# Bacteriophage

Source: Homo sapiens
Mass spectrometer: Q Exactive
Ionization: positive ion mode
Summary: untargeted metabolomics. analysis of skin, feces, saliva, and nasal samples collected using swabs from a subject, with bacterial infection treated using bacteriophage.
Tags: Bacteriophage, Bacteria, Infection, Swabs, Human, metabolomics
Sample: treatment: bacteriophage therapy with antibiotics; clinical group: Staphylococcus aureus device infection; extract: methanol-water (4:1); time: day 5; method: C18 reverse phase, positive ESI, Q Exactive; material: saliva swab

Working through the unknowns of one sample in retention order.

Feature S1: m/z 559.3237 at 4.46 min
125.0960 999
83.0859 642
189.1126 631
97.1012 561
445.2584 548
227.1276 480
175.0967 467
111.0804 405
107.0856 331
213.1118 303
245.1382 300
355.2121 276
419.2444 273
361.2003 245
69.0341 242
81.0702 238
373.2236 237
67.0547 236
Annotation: Fragments with one fitting formula: 125.0960 C8H13O+, 111.0804 C7H11O+, 107.0856 C8H11+, 97.1012 C7H13+, 83.0859 C6H11+, 81.0702 C6H9+, 69.0341 C4H5O+, 67.0547 C5H7+. Ranked ion formulas (unconfirmed): C27H47N2O10+, score 0.11.

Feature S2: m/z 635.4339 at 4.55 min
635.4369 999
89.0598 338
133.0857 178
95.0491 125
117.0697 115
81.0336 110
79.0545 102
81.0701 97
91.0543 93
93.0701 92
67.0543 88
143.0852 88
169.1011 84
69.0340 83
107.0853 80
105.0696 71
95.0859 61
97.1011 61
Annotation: Ion C31H64NaO11+, likely [M+Na]+ of C31H64O11; structure open. This ion alone may not settle the call.

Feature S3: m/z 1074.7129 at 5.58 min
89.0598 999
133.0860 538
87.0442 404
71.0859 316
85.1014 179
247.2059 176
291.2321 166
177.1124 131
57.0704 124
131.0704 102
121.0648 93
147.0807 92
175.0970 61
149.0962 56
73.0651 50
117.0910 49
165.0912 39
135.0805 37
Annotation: Fragments with one fitting formula: 133.0860 C6H13O3+, 131.0704 C6H11O3+, 121.0648 C8H9O+, 89.0598 C4H9O2+, 87.0442 C4H7O2+, 85.1014 C6H13+, 71.0859 C5H11+, 57.0704 C4H9+. Commonly read as 133.0860 (polyethylene glycol unit), 89.0598 (polyethylene glycol unit), though other structures fit.
